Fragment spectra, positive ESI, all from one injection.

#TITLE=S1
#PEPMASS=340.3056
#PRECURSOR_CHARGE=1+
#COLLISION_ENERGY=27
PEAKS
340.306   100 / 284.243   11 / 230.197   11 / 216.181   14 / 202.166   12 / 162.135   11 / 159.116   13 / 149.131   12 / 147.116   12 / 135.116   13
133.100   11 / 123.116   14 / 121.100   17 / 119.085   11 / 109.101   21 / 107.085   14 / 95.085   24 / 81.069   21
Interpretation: Ion formula probably C25H39+. What was isolated is the M+1 isotope of that ion. (p = 0.71). Elutes at 430 s.

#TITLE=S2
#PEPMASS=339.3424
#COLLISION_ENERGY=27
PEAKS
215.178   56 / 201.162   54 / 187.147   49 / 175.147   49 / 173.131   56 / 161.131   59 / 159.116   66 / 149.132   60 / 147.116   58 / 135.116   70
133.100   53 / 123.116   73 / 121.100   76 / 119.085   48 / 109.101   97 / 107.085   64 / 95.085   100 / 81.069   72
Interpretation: Ion formula probably C22H44NO+. What was isolated is the M+1 isotope of that ion. (p = 0.58) The spectrum may be mixed. Elutes at 433 s.

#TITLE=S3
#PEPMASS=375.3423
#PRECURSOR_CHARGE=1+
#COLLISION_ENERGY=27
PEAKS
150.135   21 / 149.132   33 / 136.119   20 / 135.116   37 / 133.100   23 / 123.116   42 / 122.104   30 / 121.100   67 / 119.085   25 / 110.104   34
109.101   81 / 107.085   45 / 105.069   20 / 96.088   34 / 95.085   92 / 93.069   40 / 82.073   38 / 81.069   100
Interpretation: Composition C25H44NO+; not identified further. What was isolated is the M+1 isotope of that ion. (p = 0.96). Elutes at 432 s.

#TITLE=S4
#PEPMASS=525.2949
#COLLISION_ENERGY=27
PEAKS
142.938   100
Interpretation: Composition C26H47NaO7P+; not identified further. Another ion of the same compound would help confirm this. Much of the strong signal is not assigned to this ion. Elutes at 436 s.

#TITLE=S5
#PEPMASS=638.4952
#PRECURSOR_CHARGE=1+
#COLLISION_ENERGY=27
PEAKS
638.503   22 / 277.214   100 C18H29O2+ / 259.205   20 C18H27O+ / 203.127   19 C10H19O4+ / 161.132   25 C12H17+ / 151.111   22 C10H15O+ / 149.132   27 C11H17+ / 139.111   25 C9H15O+ / 135.116   22 C10H15+ / 125.095   31 C8H13O+
121.101   20 C9H13+ / 109.101   24 C8H13+ / 107.085   28 C8H11+ / 97.101   23 C7H13+ / 95.085   22 C7H11+ / 93.070   24 C7H9+ / 89.059   21 / 81.070   19 C6H9+
Interpretation: Ion C37H68NO7+, likely [M+NH4]+ of C37H64O7; structure open. (p = 0.77). Elutes at 434 s.
Possible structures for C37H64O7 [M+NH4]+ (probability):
  CCCCCC1OC1CC=CCCCCCCCC(=O)OCOC(=O)CCCCCCCC1OC1CC1OC1CCCCC (in silico) (0.13)
  CCCCCC=CCC1OC1CCCCCCCC(=O)OCOC(=O)CCCCCCCC1OC1CC1OC1CCCCC (in silico) (0.05)
  other (0.82)

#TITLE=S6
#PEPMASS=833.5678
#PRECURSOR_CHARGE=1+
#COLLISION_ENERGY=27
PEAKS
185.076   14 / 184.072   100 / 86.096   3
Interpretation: Ion formula probably C44H83NO11P+. What was isolated is the M+1 isotope of that ion. (p = 0.70). Elutes at 436 s.

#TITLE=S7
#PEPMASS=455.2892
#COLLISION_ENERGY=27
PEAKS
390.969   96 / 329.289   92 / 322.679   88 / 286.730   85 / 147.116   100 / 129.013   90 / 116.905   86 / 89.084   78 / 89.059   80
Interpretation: Composition C27H44KO3+; not identified further. Another ion of the same compound would help confirm this. Elutes at 435 s.

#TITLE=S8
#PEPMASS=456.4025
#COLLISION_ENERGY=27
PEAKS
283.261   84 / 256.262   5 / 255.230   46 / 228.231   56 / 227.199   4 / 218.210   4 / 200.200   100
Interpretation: Ranked ion formulas (unconfirmed): C27H54NO4+, score 0.73. Top candidate: [M+H]+ of C27H53NO4. Assuming C27H54NO4+: main product ions: 283.261 C18H35O2+, 256.262 C16H34NO+, 255.230 C16H31O2+, 228.231 C14H30NO+, 218.210 C12H28NO2+, 200.200 C12H26NO+. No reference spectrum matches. The spectrum may be mixed. Elutes at 429 s.

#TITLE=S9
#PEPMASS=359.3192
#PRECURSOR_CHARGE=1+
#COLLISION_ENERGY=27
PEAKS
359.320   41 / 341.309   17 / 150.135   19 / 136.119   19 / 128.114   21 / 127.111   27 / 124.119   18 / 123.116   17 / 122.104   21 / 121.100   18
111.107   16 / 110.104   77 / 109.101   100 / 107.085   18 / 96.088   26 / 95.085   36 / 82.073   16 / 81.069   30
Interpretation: By mass alone: 109.101 C8H13+, 95.085 C7H11+, 81.069 C6H9+. No confident formula. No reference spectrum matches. Elutes at 431 s.

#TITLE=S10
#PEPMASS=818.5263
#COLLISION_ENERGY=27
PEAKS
759.450   13 C41H69NaO9P+ / 635.460   76 / 186.076   8 / 185.076   20 / 184.072   100 / 146.981   5 C2H5NaO4P+ / 86.096   8 C5H12N+
Interpretation: Ion formula probably C44H78NNaO9P+. This scan alone may not settle the call. (p = 0.81). Elutes at 434 s.

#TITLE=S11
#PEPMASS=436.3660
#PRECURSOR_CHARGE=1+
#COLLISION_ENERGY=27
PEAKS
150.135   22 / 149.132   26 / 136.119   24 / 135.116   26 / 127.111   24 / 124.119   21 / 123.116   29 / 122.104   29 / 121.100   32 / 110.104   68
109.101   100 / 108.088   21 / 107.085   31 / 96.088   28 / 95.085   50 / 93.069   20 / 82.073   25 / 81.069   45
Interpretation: By mass alone: 95.085 C7H11+, 93.069 C7H9+, 81.069 C6H9+. No confident formula. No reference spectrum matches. Elutes at 430 s.

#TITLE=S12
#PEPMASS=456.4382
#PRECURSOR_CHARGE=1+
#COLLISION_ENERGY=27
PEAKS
456.438   100 C28H58NO3+ precursor / 283.261   40 C18H35O2+ / 255.230   3 C16H31O2+ / 228.231   4 C14H30NO+ / 218.210   2 / 200.200   47 C12H26NO+
Interpretation: Ion formula probably C28H58NO3+. This scan alone may not settle the call. (p = 0.70). Elutes at 433 s.

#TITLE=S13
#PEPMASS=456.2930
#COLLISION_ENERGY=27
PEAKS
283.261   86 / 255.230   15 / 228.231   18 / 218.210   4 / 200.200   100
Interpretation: Ranked ion formulas (unconfirmed): C24H42NO7+, score 0.35. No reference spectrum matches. The spectrum may be mixed. Elutes at 431 s.

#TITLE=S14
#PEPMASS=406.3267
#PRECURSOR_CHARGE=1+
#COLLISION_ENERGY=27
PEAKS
406.328   66 C23H45NNaO3+ precursor / 360.321   100 C22H43NNaO+
Interpretation: Ion C23H45NNaO3+, likely [M+Na]+ of C23H45NO3; structure open. Another ion of the same compound would help confirm this. (p = 0.86). Elutes at 434 s.

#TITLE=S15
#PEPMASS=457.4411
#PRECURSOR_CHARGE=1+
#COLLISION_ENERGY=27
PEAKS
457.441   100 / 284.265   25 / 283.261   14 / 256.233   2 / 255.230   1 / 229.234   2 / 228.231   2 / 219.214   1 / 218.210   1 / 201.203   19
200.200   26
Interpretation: Ion formula probably C28H58NO3+. What was isolated is the M+1 isotope of that ion. Elutes at 433 s.

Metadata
Source: Helicoverpa armigera
Instrument: Thermo Fusion Tribrid Orbitrap
Sample metadata: time: late response (48 h); treatment: artificial diet with rCanPI-7 protease inhibitor; material: whole larvae; method: positive mode; medium: artificial diet; sample source: Late
Project: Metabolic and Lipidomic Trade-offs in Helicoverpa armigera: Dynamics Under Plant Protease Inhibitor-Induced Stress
